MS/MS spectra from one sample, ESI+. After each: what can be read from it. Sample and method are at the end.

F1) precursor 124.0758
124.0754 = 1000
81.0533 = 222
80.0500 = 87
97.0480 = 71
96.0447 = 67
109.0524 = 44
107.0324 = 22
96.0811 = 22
Likely formula C7H9NO ([M+H]+, ion C7H10NO+). RT 1.8 min.

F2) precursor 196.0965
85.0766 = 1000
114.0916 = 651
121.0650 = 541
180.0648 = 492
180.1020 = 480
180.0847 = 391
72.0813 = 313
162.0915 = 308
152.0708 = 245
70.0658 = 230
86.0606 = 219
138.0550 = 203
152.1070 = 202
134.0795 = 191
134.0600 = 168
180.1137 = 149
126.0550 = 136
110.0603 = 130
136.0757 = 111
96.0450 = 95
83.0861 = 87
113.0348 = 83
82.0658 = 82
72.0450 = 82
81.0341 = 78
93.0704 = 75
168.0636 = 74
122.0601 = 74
Composition C10H14NO3+; not identified further. (p = 0.98). RT 1.8 min.
Annotated peaks: m/z 180.0648 C9H10NO3+ (CH4 lost) | m/z 152.1070 C9H14NO+ (CO2 lost) | m/z 152.0708 C8H10NO2+ (C2H4O lost) | m/z 138.0550 C7H8NO2+ (C3H6O lost) | m/z 136.0757 C8H10NO+ (C2H4O2 lost) | m/z 134.0600 C8H8NO+ (C2H6O2 lost) | m/z 126.0550 C6H8NO2+ (C4H6O lost) | m/z 122.0601 C7H8NO+ (C3H6O2 lost) | m/z 121.0650 C8H9O+ (C2H5NO2 lost) | m/z 114.0916 C6H12NO+ (C4H2O2 lost) | m/z 110.0603 C6H8NO+ (C4H6O2 lost) | m/z 96.0450 C5H6NO+ (C5H8O2 lost) | m/z 93.0704 C7H9+ (C3H5NO3 lost) | m/z 86.0606 C4H8NO+ (C6H6O2 lost) | m/z 83.0861 C6H11+ (C4H3NO3 lost) | m/z 82.0658 C5H8N+ (C5H6O3 lost) | m/z 81.0341 C5H5O+ (C5H9NO2 lost) | m/z 72.0813 C4H10N+ (C6H4O3 lost) | m/z 72.0450 C3H6NO+ (C7H8O2 lost) | m/z 70.0658 C4H8N+ (C6H6O3 lost)

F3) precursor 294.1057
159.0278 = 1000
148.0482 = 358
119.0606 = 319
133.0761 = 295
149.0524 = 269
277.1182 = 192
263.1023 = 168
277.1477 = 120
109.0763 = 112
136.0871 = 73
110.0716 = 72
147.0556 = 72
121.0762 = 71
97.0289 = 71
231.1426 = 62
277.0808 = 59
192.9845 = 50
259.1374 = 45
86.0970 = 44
Precursor loses C6H10O4 to 148.0482. Fragments with one fitting formula: 136.0871 C7H10N3+, 133.0761 C8H9N2+, 121.0762 C7H9N2+, 119.0606 C7H7N2+, 110.0716 C5H8N3+, 109.0763 C6H9N2+, 97.0289 C5H5O2+. RT 1.9 min.

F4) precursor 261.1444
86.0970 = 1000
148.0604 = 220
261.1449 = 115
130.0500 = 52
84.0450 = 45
[M+H]+ of C11H20N2O5; probably Leu-Glu, CC(C)CC(N)C(=O)NC(CCC(=O)O)C(=O)O or a near isomer. Class: Carboxylic acids and derivatives. (p = 0.88). RT 1.9 min.
Annotated peaks: m/z 261.1449 C11H21N2O5+ (precursor) | m/z 148.0604 C5H10NO4+ (C6H11NO lost) | m/z 130.0500 C5H8NO3+ (C6H13NO2 lost) | m/z 86.0970 C5H12N+ (C6H9NO5 lost) | m/z 84.0450 C4H6NO+ (C7H15NO4 lost)
Ranked candidates for C11H20N2O5 [M+H]+: Leu-Glu, CC(C)CC(N)C(=O)NC(CCC(=O)O)C(=O)O 88% | something else 12%

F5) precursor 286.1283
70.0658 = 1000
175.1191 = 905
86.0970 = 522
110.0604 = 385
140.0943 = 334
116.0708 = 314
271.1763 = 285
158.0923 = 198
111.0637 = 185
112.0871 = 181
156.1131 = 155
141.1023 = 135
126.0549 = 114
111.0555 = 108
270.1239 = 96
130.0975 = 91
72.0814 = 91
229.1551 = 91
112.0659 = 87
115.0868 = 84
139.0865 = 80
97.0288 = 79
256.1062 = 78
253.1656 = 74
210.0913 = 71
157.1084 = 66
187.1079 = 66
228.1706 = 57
Composition C13H20NO6+; not identified further. A better scan would help confirm this. RT 2.0 min.

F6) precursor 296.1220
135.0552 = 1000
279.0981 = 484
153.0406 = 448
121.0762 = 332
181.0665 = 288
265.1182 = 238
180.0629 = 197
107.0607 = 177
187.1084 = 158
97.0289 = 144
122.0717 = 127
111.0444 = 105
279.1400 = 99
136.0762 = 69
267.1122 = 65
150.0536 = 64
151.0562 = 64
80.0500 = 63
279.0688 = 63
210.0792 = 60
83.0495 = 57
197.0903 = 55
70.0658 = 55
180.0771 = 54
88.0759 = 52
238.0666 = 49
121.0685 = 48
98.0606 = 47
Fragments with one fitting formula: 136.0762 C8H10NO+, 135.0552 C7H7N2O+, 122.0717 C6H8N3+, 121.0762 C7H9N2+, 111.0444 C6H7O2+, 107.0607 C6H7N2+, 97.0289 C5H5O2+, 88.0759 C4H10NO+, 83.0495 C5H7O+, 80.0500 C5H6N+. RT 2.0 min.

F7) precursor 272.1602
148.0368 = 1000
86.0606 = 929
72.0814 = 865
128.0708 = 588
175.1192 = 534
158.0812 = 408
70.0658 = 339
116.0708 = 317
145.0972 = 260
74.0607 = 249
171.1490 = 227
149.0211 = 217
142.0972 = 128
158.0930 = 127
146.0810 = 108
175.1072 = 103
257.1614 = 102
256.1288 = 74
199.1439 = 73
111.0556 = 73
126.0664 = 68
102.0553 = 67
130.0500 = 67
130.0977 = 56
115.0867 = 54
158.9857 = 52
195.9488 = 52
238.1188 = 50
Best ion formula, uncertain: C12H22N3O4+. (p = 0.63). RT 2.1 min.
Annotated peaks: m/z 256.1288 C11H18N3O4+ (CH4 lost) | m/z 238.1188 C11H16N3O3+ (CH6O lost) | m/z 199.1439 C10H19N2O2+ (C2H3NO2 lost) | m/z 175.1072 C7H15N2O3+ (C5H7NO lost) | m/z 171.1490 C9H19N2O+ (C3H3NO3 lost) | m/z 158.0930 C6H12N3O2+ (C6H10O2 lost) | m/z 158.0812 C7H12NO3+ (C5H10N2O lost) | m/z 146.0810 C6H12NO3+ (C6H10N2O lost) | m/z 145.0972 C6H13N2O2+ (C6H9NO2 lost) | m/z 142.0972 C6H12N3O+ (C6H10O3 lost) | m/z 130.0977 C5H12N3O+ (C7H10O3 lost) | m/z 130.0500 C5H8NO3+ (C7H14N2O lost) | m/z 128.0708 C6H10NO2+ (C6H12N2O2 lost) | m/z 126.0664 C5H8N3O+ (C7H14O3 lost) | m/z 116.0708 C5H10NO2+ (C7H12N2O2 lost) | m/z 115.0867 C5H11N2O+ (C7H11NO3 lost) | m/z 111.0556 C5H7N2O+ (C7H15NO3 lost) | m/z 102.0553 C4H8NO2+ (C8H14N2O2 lost) | m/z 86.0606 C4H8NO+ (C8H14N2O3 lost) | m/z 74.0607 C3H8NO+ (C9H14N2O3 lost) | m/z 72.0814 C4H10N+ | m/z 70.0658 C4H8N+

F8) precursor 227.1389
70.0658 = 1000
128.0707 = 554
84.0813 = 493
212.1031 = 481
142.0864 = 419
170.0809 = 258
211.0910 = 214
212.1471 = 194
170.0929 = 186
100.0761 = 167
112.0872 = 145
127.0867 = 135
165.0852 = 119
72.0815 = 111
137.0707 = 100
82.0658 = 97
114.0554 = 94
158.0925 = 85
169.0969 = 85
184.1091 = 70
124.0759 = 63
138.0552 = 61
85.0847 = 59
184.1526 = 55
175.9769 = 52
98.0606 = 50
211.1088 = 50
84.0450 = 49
Likely formula C11H18N2O3 ([M+H]+, ion C11H19N2O3+). Class: Carboxylic acids and derivatives. (p = 0.76). RT 2.1 min.
Annotated peaks: m/z 211.1088 C10H15N2O3+ (CH4 lost) | m/z 170.0809 C8H12NO3+ (C3H7N lost) | m/z 169.0969 C8H13N2O2+ (C3H6O lost) | m/z 142.0864 C7H12NO2+ (C4H7NO lost) | m/z 138.0552 C7H8NO2+ (C4H11NO lost) | m/z 137.0707 C7H9N2O+ (C4H10O2 lost) | m/z 128.0707 C6H10NO2+ (C5H9NO lost) | m/z 127.0867 C6H11N2O+ (C5H8O2 lost) | m/z 124.0759 C7H10NO+ (C4H9NO2 lost) | m/z 114.0554 C5H8NO2+ (C6H11NO lost) | m/z 100.0761 C5H10NO+ (C6H9NO2 lost) | m/z 98.0606 C5H8NO+ (C6H11NO2 lost) | m/z 84.0813 C5H10N+ (C6H9NO3 lost) | m/z 84.0450 C4H6NO+ (C7H13NO2 lost) | m/z 82.0658 C5H8N+ (C6H11NO3 lost) | m/z 72.0815 C4H10N+ (C7H9NO3 lost) | m/z 70.0658 C4H8N+ (C7H11NO3 lost)

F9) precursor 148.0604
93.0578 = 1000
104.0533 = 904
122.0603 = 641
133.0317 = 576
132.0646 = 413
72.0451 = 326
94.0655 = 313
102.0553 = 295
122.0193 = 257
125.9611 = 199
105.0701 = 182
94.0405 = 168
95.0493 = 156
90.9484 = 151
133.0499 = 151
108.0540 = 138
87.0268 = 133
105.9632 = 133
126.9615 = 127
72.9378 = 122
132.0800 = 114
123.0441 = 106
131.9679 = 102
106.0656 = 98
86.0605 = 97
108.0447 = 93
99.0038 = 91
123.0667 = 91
Likely formula C5H9NO4 ([M+H]+, ion C5H10NO4+). Much of the strong signal is not assigned to this ion. RT 2.1 min.

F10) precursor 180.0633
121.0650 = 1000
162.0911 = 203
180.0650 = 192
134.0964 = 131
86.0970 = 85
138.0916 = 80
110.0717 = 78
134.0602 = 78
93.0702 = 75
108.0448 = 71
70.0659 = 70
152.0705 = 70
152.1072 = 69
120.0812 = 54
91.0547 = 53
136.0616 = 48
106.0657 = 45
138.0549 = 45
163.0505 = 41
Composition C7H11NNaO3+; not identified further. Another ion of the same compound would help confirm this. RT 2.2 min.

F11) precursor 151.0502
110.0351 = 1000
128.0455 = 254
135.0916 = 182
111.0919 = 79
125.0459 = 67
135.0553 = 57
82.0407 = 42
Composition C7H7N2O2+; not identified further. A better scan would help confirm this. RT 2.2 min.

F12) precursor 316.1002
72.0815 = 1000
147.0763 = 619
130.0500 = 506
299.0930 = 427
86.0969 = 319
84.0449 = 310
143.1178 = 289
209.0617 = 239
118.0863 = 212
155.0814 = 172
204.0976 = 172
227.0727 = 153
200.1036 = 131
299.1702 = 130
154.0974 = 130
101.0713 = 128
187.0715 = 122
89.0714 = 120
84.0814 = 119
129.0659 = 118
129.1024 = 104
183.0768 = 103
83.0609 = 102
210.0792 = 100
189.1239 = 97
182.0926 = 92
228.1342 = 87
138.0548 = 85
Best ion formula, uncertain: C11H19NNaO8+. RT 2.2 min.

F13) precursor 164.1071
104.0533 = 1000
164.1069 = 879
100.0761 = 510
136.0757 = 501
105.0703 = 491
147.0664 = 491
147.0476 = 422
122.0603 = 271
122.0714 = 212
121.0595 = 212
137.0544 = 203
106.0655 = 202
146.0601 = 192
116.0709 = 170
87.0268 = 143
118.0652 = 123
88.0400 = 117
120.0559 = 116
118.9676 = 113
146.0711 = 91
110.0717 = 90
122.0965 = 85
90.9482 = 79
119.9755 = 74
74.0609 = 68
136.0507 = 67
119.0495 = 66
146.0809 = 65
Best ion formula, uncertain: C10H14NO+. The call may need more than this one scan. RT 2.2 min.

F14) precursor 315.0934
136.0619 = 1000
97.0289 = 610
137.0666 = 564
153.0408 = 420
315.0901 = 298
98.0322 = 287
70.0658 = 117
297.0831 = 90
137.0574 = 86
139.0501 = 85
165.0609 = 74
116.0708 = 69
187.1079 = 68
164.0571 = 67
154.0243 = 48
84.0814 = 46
Precursor loses C6H10O5 to 153.0408. Fragments with one fitting formula: 164.0571 C6H6N5O+, 139.0501 C6H7N2O2+, 136.0619 C5H6N5+, 116.0708 C5H10NO2+, 97.0289 C5H5O2+. RT 2.3 min.

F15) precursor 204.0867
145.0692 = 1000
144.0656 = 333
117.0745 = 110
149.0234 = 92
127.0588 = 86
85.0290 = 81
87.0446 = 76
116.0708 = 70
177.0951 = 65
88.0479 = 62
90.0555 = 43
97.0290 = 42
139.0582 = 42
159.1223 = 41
Likely formula C8H13NO5 ([M+H]+, ion C8H14NO5+). Much of the strong signal is not assigned to this ion. RT 2.3 min.

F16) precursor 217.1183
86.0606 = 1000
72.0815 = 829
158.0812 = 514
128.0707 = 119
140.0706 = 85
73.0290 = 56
Likely formula C9H16N2O4 ([M+H]+, ion C9H17N2O4+). Class: Carboxylic acids and derivatives. (p = 0.86). RT 2.4 min.
Annotated peaks: m/z 158.0812 C7H12NO3+ (C2H5NO lost) | m/z 140.0706 C7H10NO2+ (C2H7NO2 lost) | m/z 128.0707 C6H10NO2+ (C3H7NO2 lost) | m/z 86.0606 C4H8NO+ (C5H9NO3 lost) | m/z 73.0290 C3H5O2+ (C6H12N2O2 lost) | m/z 72.0815 C4H10N+ (C5H7NO4 lost)

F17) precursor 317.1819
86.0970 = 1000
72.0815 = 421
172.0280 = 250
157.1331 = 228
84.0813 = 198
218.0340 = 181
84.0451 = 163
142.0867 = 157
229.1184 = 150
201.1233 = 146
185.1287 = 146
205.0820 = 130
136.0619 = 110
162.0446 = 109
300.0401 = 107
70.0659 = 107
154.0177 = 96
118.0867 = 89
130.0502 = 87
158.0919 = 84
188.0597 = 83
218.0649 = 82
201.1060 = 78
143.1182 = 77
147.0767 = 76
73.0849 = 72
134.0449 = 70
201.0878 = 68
Best ion formula, uncertain: C13H25N4O5+. The call may need more than this one scan. (p = 0.66). RT 2.4 min.
Annotated peaks: m/z 229.1184 C10H17N2O4+ (C3H8N2O lost) | m/z 205.0820 C7H13N2O5+ (C6H12N2 lost) | m/z 201.1233 C9H17N2O3+ (C4H8N2O2 lost) | m/z 201.0878 C8H13N2O4+ (C5H12N2O lost) | m/z 185.1287 C9H17N2O2+ (C4H8N2O3 lost) | m/z 158.0919 C6H12N3O2+ (C7H13NO3 lost) | m/z 157.1331 C8H17N2O+ (C5H8N2O4 lost) | m/z 147.0767 C5H11N2O3+ (C8H14N2O2 lost) | m/z 143.1182 C7H15N2O+ (C6H10N2O4 lost) | m/z 142.0867 C7H12NO2+ (C6H13N3O3 lost) | m/z 134.0449 C4H8NO4+ (C9H17N3O lost) | m/z 130.0502 C5H8NO3+ (C8H17N3O2 lost) | m/z 118.0867 C5H12NO2+ (C8H13N3O3 lost) | m/z 86.0970 C5H12N+ | m/z 84.0813 C5H10N+ | m/z 84.0451 C4H6NO+ | m/z 72.0815 C4H10N+ | m/z 70.0659 C4H8N+

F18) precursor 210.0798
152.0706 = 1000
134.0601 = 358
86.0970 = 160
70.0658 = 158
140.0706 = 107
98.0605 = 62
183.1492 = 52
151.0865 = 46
Fragments with one fitting formula: 86.0970 C5H12N+. RT 2.4 min.

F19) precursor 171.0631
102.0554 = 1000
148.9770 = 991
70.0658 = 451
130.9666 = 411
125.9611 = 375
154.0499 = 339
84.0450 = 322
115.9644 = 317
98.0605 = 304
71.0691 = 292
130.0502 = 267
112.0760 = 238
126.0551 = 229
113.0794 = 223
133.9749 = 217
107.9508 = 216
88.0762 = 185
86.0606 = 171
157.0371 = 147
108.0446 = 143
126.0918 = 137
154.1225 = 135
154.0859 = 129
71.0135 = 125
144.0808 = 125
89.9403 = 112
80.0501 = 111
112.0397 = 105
Fragments with one fitting formula: 130.0502 C5H8NO3+, 126.0551 C6H8NO2+, 112.0397 C5H6NO2+, 102.0554 C4H8NO2+, 98.0605 C5H8NO+. RT 2.4 min.

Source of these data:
MS platform: Q Exactive
Extract: ethyl acetate
Run type: medium control
Medium: modified MYM agar
Project: Streptomyces scabiei 87.22 MYMm/YMSm/OBA positive and negative ionization mode
